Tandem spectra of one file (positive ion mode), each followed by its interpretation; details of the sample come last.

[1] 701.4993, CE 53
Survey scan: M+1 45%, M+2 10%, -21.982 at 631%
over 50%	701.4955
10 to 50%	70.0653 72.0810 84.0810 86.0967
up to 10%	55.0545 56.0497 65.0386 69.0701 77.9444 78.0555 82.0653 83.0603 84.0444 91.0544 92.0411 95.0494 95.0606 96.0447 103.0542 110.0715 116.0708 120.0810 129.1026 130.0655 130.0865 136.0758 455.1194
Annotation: Fragments with one fitting formula: 136.0758 C8H10NO+, 130.0865 C6H12NO2+, 130.0655 C9H8N+, 129.1026 C6H13N2O+, 120.0810 C8H10N+, 116.0708 C5H10NO2+, 110.0715 C5H8N3+, 103.0542 C8H7+, 96.0447 C5H6NO+, 95.0606 C5H7N2+, 95.0494 C6H7O+, 91.0544 C7H7+, 86.0967 C5H12N+, 84.0810 C5H10N+, 84.0444 C4H6NO+, 83.0603 C4H7N2+, 82.0653 C5H8N+, 78.0555 C2H8NO2+, 72.0810 C4H10N+, 70.0653 C4H8N+, 69.0701 C5H9+, 65.0386 C5H5+, 56.0497 C3H6N+, 55.0545 C4H7+. Often a marker: 110.0715 (histidine immonium), 91.0544 (benzyl or tropylium), 86.0967 (leucine or isoleucine immonium); isomers are possible. Elutes at 9.5 min.

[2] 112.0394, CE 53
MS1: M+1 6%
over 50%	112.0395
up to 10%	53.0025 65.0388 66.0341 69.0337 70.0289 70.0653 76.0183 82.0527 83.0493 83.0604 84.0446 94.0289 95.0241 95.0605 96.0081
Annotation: Composition C5H6NO2+; not identified further. Elutes at 9.5 min.

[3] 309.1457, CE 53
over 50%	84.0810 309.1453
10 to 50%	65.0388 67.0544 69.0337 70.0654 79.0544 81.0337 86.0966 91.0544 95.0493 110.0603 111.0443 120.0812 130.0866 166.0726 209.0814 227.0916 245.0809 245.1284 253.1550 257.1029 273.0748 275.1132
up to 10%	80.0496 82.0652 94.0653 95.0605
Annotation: Fragments with one fitting formula: 130.0866 C6H12NO2+, 120.0812 C8H10N+, 111.0443 C6H7O2+, 110.0603 C6H8NO+, 95.0605 C5H7N2+, 95.0493 C6H7O+, 94.0653 C6H8N+, 91.0544 C7H7+, 86.0966 C5H12N+, 84.0810 C5H10N+, 82.0652 C5H8N+, 81.0337 C5H5O+, 80.0496 C5H6N+, 79.0544 C6H7+, 70.0654 C4H8N+, 69.0337 C4H5O+, 67.0544 C5H7+, 65.0388 C5H5+. Often a marker: 91.0544 (benzyl or tropylium), 84.0810 (lysine or pipecolate immonium), 70.0654 (proline immonium); isomers are possible. The spectrum may be mixed. Elutes at 9.5 min.

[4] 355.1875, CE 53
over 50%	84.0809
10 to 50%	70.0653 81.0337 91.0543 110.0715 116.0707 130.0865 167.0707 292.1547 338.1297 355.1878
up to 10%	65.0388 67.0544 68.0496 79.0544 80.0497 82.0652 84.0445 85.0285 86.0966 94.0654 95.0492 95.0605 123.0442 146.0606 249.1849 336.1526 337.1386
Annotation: Fragments with one fitting formula: 167.0707 C9H11O3+, 130.0865 C6H12NO2+, 123.0442 C7H7O2+, 116.0707 C5H10NO2+, 110.0715 C5H8N3+, 95.0605 C5H7N2+, 95.0492 C6H7O+, 94.0654 C6H8N+, 91.0543 C7H7+, 86.0966 C5H12N+, 85.0285 C4H5O2+, 84.0809 C5H10N+, 84.0445 C4H6NO+, 82.0652 C5H8N+, 81.0337 C5H5O+, 80.0497 C5H6N+, 79.0544 C6H7+, 70.0653 C4H8N+, 68.0496 C4H6N+, 67.0544 C5H7+, 65.0388 C5H5+. Often a marker: 110.0715 (histidine immonium), 84.0809 (lysine or pipecolate immonium), 70.0653 (proline immonium); isomers are possible. Candidate ion formulas, none certain: C17H27N2O6+, score 0.30. The spectrum may be mixed. Elutes at 9.5 min.

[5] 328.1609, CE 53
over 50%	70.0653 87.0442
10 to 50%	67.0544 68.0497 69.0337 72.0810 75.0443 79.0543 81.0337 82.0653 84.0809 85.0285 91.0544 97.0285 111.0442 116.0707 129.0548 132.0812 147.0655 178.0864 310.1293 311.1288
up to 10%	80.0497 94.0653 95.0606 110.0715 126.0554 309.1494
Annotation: Candidate ion formulas, none certain: C12H26NO9+, score 0.82. Assuming C12H26NO9+: peaks explained: 178.0864 C10H12NO2+, 147.0655 C6H11O4+, 129.0548 C6H9O3+, 111.0442 C6H7O2+, 97.0285 C5H5O2+, 91.0544 C7H7+, 87.0442 C4H7O2+, 85.0285 C4H5O2+, 81.0337 C5H5O+, 79.0543 C6H7+, 75.0443 C3H7O2+, 69.0337 C4H5O+, 67.0544 C5H7+. The spectrum may be mixed. Elutes at 9.5 min.

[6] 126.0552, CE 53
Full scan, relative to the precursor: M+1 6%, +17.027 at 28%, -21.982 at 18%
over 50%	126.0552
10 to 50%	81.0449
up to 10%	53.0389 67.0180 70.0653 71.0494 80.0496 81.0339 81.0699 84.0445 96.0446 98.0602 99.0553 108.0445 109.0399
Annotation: C6H8NO2+; most likely C6H7NO2 as [M+H]+. No structure assigned. Likely class: Pyridines and derivatives. Confidence 0.98. Elutes at 9.6 min.
Peak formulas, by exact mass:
  126.0552 precursor
  108.0445 C6H6NO+
  98.0602 C5H8NO+
  96.0446 C5H6NO+
  84.0445 C4H6NO+
  81.0339 C5H5O+
  80.0496 C5H6N+
  71.0494 C4H7O+
  70.0653 C4H8N+
  67.0180 C4H3O+
  53.0389 C4H5+

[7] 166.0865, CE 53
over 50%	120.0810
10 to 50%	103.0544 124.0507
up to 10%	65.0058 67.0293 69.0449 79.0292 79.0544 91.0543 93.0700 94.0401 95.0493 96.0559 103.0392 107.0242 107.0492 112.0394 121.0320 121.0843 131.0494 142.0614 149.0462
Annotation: Likely Phenylalanine, NC(Cc1ccccc1)C(=O)O (C9H11NO2, [M+H]+). This scan alone may not settle the call. Confidence 0.86. The spectrum may be mixed. Elutes at 9.6 min.
Possible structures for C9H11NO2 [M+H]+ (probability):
  Phenylalanine, NC(Cc1ccccc1)C(=O)O 0.86
  other 0.14
Peak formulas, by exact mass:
  120.0810 C8H10N+ phenylalanine immonium
  103.0544 C8H7+
  95.0493 C6H7O+
  91.0543 C7H7+ benzyl/tropylium

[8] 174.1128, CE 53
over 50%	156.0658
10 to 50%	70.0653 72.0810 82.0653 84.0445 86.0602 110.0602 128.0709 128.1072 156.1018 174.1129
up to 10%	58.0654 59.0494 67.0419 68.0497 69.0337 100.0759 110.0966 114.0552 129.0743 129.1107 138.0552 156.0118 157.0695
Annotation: C8H16NO3+; most likely C8H15NO3 as [M+H]+. No structure assigned. Confidence 0.92. The spectrum may be mixed. Elutes at 9.6 min.
Peak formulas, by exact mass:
  174.1129 precursor
  156.1018 C8H14NO2+
  128.1072 C7H14NO+
  128.0709 C6H10NO2+
  110.0966 C7H12N+
  110.0602 C6H8NO+
  86.0602 C4H8NO+
  84.0445 C4H6NO+
  82.0653 C5H8N+
  72.0810 C4H10N+
  70.0653 C4H8N+
  68.0497 C4H6N+

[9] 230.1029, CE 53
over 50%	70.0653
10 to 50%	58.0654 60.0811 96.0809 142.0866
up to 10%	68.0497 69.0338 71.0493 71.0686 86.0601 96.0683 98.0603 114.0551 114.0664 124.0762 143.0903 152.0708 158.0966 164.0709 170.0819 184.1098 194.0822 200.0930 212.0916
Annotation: Best ion formula, uncertain: C10H16NO5+. Likely class: Carboxylic acids and derivatives. Confidence 0.83. The spectrum may be mixed. Elutes at 9.6 min.
Peak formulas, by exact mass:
  212.0916 C10H14NO4+
  200.0930 C9H14NO4+
  164.0709 C9H10NO2+
  142.0866 C7H12NO2+
  124.0762 C7H10NO+
  114.0551 C5H8NO2+
  96.0809 C6H10N+
  70.0653 C4H8N+
  68.0497 C4H6N+
  60.0811 C3H10N+
  58.0654 C3H8N+

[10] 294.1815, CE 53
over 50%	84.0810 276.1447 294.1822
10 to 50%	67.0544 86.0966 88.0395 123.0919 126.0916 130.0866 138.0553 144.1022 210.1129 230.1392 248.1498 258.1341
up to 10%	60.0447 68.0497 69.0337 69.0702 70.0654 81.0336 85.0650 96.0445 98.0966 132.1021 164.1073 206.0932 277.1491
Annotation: C15H24N3O3+; most likely C15H23N3O3 as [M+H]+. No structure assigned. Confidence 0.81. The spectrum may be mixed. Elutes at 9.6 min.
Possible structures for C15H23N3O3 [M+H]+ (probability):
  Lysylphenylalanine, NCCCCC(N)C(=O)NC(Cc1ccccc1)C(=O)O 0.47
  phenylalanyllysine, NCCCCC(NC(=O)C(N)Cc1ccccc1)C(=O)O 0.06
  other 0.47
Peak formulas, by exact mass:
  294.1822 precursor
  210.1129 C11H16NO3+
  206.0932 C10H12N3O2+
  164.1073 C10H14NO+
  144.1022 C7H14NO2+
  138.0553 C7H8NO2+
  132.1021 C6H14NO2+
  130.0866 C6H12NO2+
  126.0916 C7H12NO+
  123.0919 C7H11N2+
  98.0966 C6H12N+
  96.0445 C5H6NO+
  88.0395 C3H6NO2+
  86.0966 C5H12N+
  85.0650 C5H9O+
  84.0810 C5H10N+
  81.0336 C5H5O+
  70.0654 C4H8N+
  69.0702 C5H9+
  69.0337 C4H5O+
  68.0497 C4H6N+
  67.0544 C5H7+
  60.0447 C2H6NO+

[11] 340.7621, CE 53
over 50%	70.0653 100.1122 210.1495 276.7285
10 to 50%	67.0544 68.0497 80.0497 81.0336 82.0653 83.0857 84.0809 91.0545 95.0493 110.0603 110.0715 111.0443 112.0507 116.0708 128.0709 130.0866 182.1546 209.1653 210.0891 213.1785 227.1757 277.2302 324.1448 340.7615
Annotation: Fragments with one fitting formula: 130.0866 C6H12NO2+, 128.0709 C6H10NO2+, 116.0708 C5H10NO2+, 112.0507 C4H6N3O+, 111.0443 C6H7O2+, 110.0715 C5H8N3+, 110.0603 C6H8NO+, 100.1122 C6H14N+, 95.0493 C6H7O+, 91.0545 C7H7+, 84.0809 C5H10N+, 83.0857 C6H11+, 82.0653 C5H8N+, 81.0336 C5H5O+, 80.0497 C5H6N+, 70.0653 C4H8N+, 68.0497 C4H6N+, 67.0544 C5H7+. Often a marker: 84.0809 (lysine or pipecolate immonium), 70.0653 (proline immonium); isomers are possible. The spectrum may be mixed. Elutes at 9.6 min.

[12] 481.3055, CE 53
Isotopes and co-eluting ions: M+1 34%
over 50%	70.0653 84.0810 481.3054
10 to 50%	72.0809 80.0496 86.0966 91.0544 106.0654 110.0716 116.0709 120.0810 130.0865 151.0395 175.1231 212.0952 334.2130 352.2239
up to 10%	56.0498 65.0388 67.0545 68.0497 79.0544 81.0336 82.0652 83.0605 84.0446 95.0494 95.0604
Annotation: Fragments with one fitting formula: 130.0865 C6H12NO2+, 120.0810 C8H10N+, 116.0709 C5H10NO2+, 110.0716 C5H8N3+, 106.0654 C7H8N+, 95.0604 C5H7N2+, 95.0494 C6H7O+, 91.0544 C7H7+, 86.0966 C5H12N+, 84.0810 C5H10N+, 84.0446 C4H6NO+, 83.0605 C4H7N2+, 82.0652 C5H8N+, 81.0336 C5H5O+, 80.0496 C5H6N+, 79.0544 C6H7+, 72.0809 C4H10N+, 70.0653 C4H8N+, 68.0497 C4H6N+, 67.0545 C5H7+, 65.0388 C5H5+, 56.0498 C3H6N+. Often a marker: 110.0716 (histidine immonium), 84.0810 (lysine or pipecolate immonium), 70.0653 (proline immonium); isomers are possible. Elutes at 9.6 min.

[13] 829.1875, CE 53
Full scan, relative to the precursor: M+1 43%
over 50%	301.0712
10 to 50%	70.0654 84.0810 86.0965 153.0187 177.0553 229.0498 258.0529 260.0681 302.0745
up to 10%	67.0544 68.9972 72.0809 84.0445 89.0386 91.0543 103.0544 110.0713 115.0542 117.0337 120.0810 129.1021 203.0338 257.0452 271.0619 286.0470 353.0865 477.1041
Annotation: Fragments with one fitting formula: 91.0543 C7H7+, 89.0386 C7H5+, 86.0965 C5H12N+, 84.0810 C5H10N+, 84.0445 C4H6NO+, 72.0809 C4H10N+, 70.0654 C4H8N+. Often a marker: 70.0654 (proline immonium); isomers are possible. Elutes at 9.6 min.

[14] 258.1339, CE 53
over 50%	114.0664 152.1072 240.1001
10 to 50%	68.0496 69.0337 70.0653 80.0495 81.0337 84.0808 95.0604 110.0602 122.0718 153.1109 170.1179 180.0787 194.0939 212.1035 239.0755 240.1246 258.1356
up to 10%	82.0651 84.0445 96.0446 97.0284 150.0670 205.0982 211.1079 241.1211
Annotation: Best ion formula, uncertain: C12H20NO5+. Confidence 0.60. The spectrum may be mixed. Elutes at 9.6 min.
Peak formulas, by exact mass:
  258.1356 precursor
  240.1001 C12H16O5+•
  194.0939 C11H14O3+•
  180.0787 C10H12O3+•
  170.1179 C9H16NO2+
  152.1072 C9H14NO+
  110.0602 C6H8NO+
  97.0284 C5H5O2+
  96.0446 C5H6NO+
  84.0808 C5H10N+
  84.0445 C4H6NO+
  82.0651 C5H8N+
  81.0337 C5H5O+
  80.0495 C5H6N+
  70.0653 C4H8N+
  69.0337 C4H5O+
  68.0496 C4H6N+

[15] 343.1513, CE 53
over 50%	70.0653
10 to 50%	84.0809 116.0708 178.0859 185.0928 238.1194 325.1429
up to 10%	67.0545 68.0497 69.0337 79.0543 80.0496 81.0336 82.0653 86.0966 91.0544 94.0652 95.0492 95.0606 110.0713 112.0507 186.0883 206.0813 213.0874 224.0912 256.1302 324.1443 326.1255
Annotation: Candidate ion formulas, none certain: C15H23N2O7+, score 0.65. Top candidate: [M+H]+ of C15H22N2O7. Assuming C15H23N2O7+: main product ions: 224.0912 C11H14NO4+, 213.0874 C9H13N2O4+, 206.0813 C11H12NO3+, 185.0928 C8H13N2O3+, 178.0859 C10H12NO2+, 116.0708 C5H10NO2+, 95.0606 C5H7N2+, 95.0492 C6H7O+, 94.0652 C6H8N+, 91.0544 C7H7+, 86.0966 C5H12N+, 84.0809 C5H10N+, 82.0653 C5H8N+, 81.0336 C5H5O+, 80.0496 C5H6N+, 79.0543 C6H7+, 70.0653 C4H8N+, 69.0337 C4H5O+, 68.0497 C4H6N+, 67.0545 C5H7+. The spectrum may be mixed. Elutes at 9.7 min.

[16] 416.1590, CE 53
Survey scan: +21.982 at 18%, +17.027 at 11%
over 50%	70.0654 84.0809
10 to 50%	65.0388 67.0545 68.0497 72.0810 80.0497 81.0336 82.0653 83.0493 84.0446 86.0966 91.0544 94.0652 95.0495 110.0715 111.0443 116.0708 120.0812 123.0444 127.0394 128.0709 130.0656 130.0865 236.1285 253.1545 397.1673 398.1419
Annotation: Fragments with one fitting formula: 130.0865 C6H12NO2+, 130.0656 C9H8N+, 128.0709 C6H10NO2+, 127.0394 C6H7O3+, 123.0444 C7H7O2+, 120.0812 C8H10N+, 116.0708 C5H10NO2+, 111.0443 C6H7O2+, 110.0715 C5H8N3+, 95.0495 C6H7O+, 94.0652 C6H8N+, 91.0544 C7H7+, 86.0966 C5H12N+, 84.0809 C5H10N+, 84.0446 C4H6NO+, 83.0493 C5H7O+, 82.0653 C5H8N+, 81.0336 C5H5O+, 80.0497 C5H6N+, 72.0810 C4H10N+, 70.0654 C4H8N+, 68.0497 C4H6N+, 67.0545 C5H7+, 65.0388 C5H5+. Often a marker: 91.0544 (benzyl or tropylium), 86.0966 (leucine or isoleucine immonium), 84.0809 (lysine or pipecolate immonium); isomers are possible. Candidate ion formulas, none certain: C15H30NO10S+, score 0.18. Elutes at 9.7 min.

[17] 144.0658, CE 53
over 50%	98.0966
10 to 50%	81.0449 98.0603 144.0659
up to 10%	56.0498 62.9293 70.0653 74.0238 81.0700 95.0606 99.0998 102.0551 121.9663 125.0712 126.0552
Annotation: C6H10NO3+; most likely C6H9NO3 as [M+H]+. No structure assigned. Much of the strong signal is not assigned to this ion. The spectrum may be mixed. Elutes at 9.7 min.

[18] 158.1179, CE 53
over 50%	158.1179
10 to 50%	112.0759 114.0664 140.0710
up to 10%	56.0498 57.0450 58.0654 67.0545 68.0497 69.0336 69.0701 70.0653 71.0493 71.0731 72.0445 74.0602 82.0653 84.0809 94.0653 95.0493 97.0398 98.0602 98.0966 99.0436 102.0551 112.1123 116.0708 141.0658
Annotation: Best ion formula, uncertain: C8H16NO2+. Confidence 0.83. The spectrum may be mixed. Elutes at 9.7 min.
Peak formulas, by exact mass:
  158.1179 precursor
  112.1123 C7H14N+
  112.0759 C6H10NO+
  102.0551 C4H8NO2+
  99.0436 C5H7O2+
  98.0966 C6H12N+
  98.0602 C5H8NO+
  95.0493 C6H7O+
  94.0653 C6H8N+
  84.0809 C5H10N+
  82.0653 C5H8N+
  74.0602 C3H8NO+
  72.0445 C3H6NO+
  71.0493 C4H7O+
  70.0653 C4H8N+
  69.0701 C5H9+
  69.0336 C4H5O+
  68.0497 C4H6N+
  67.0545 C5H7+
  58.0654 C3H8N+
  56.0498 C3H6N+

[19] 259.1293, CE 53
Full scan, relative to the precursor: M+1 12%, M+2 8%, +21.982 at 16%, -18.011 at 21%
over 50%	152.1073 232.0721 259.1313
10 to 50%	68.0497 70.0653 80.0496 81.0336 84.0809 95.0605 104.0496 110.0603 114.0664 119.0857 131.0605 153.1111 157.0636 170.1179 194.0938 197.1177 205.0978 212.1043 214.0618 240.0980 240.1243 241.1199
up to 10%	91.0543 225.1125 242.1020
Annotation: Mass differences fit NH3 to 242.1020, H2O to 241.1199, 3 H2O to 205.0978. Fragments with one fitting formula: 170.1179 C9H16NO2+, 152.1073 C9H14NO+, 119.0857 C9H11+, 114.0664 C4H8N3O+, 110.0603 C6H8NO+, 95.0605 C5H7N2+, 91.0543 C7H7+, 84.0809 C5H10N+, 81.0336 C5H5O+, 80.0496 C5H6N+, 70.0653 C4H8N+, 68.0497 C4H6N+. Often a marker: 70.0653 (proline immonium); isomers are possible. Elutes at 9.7 min.

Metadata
Study organism: Mus musculus
Mass spectrometer: Thermo Q Exactive Orbitrap
This injection: material: Feces; chromatography: HILIC; Merck SeQuant ZIC-pHILIC (150 x 2.1mm,5um)
Data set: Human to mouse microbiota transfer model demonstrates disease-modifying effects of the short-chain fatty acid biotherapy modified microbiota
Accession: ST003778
